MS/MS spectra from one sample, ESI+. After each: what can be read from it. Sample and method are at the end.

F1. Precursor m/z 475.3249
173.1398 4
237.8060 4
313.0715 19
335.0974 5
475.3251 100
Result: The ion is C24H44N4NaO4+. This ion alone may not settle the call. Observed at 2.4 min.

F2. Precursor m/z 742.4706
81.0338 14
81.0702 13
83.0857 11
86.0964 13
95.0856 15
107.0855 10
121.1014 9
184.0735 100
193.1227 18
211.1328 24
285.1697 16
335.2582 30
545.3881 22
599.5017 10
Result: By mass alone: 121.1014 C9H13+, 107.0855 C8H11+, 95.0856 C7H11+, 86.0964 C5H12N+, 83.0857 C6H11+, 81.0702 C6H9+, 81.0338 C5H5O+. Candidate ion formulas, none certain: C46H64NO7+ 0.11. Observed at 5.3 min.

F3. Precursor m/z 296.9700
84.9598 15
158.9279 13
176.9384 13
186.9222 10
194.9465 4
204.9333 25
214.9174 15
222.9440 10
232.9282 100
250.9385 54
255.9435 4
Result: Likely inorganic or metal-containing ion. Observed at 7.8 min.

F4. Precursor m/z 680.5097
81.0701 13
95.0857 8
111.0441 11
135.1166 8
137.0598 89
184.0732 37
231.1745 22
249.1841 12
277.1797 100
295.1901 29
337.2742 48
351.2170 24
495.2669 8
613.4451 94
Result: Candidate ion formulas, none certain: C39H70NO8+ 0.82. Top candidate: [M+H]+ of C39H69NO8. Under C39H70NO8+: fragment formulas: 613.4451 C38H61O6+, 351.2170 C20H31O5+, 337.2742 C21H37O3+, 295.1901 C17H27O4+, 277.1797 C17H25O3+, 249.1841 C16H25O2+, 231.1745 C16H23O+, 137.0598 C8H9O2+, 135.1166 C10H15+, 111.0441 C6H7O2+, 95.0857 C7H11+, 81.0701 C6H9+. Observed at 6.0 min.

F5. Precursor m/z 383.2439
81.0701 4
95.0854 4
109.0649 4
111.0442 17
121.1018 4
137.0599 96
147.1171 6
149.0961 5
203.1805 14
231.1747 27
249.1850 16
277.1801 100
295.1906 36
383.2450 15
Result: Ion C21H35O6+, likely [M+H]+ of C21H34O6; structure open. Observed at 4.6 min.
Peaks:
  81.0701 = C6H9+
  95.0854 = C7H11+
  109.0649 = C7H9O+
  111.0442 = C6H7O2+
  121.1018 = C9H13+
  137.0599 = C8H9O2+
  147.1171 = C11H15+
  149.0961 = C10H13O+
  203.1805 = C15H23+
  231.1747 = C16H23O+
  249.1850 = C16H25O2+
  277.1801 = C17H25O3+
  295.1906 = C17H27O4+ (C4H8O2 lost)
  383.2450 = C21H35O6+ precursor

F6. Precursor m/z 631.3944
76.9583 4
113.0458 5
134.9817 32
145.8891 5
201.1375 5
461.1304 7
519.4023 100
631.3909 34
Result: Ion C31H61NaO9P+, likely [M+Na]+ of C31H61O9P; structure open. This ion alone may not settle the call. Observed at 7.4 min.
Peaks:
  134.9817 = CH5NaO4P+
  519.4023 = C30H56NaO5+
  631.3909 = C31H61NaO9P+ precursor

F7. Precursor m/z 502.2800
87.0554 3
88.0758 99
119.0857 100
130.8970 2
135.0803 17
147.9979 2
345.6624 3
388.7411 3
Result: Candidate ion formulas, none certain: C28H40NO7+ 0.58. Under C28H40NO7+: assigned ions: 135.0803 C9H11O+, 119.0857 C9H11+. Observed at 4.8 min.

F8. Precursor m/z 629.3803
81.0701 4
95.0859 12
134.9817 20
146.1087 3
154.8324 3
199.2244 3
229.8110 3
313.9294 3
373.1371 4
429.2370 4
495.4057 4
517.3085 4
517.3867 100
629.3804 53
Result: By mass alone: 95.0859 C7H11+. Candidate ion formulas, none certain: C31H59NaO9P+ 0.44. Observed at 7.7 min.

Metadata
Organism: Cucumis melo
Instrument: q-exactive
Study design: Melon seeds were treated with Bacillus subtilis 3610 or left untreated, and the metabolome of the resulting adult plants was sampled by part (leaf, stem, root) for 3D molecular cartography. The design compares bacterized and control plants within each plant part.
This injection: material: leaf; time: 45 days plant; treatment: untreated seeds (control)
Study: Bacterized plants 2 - control and 3610
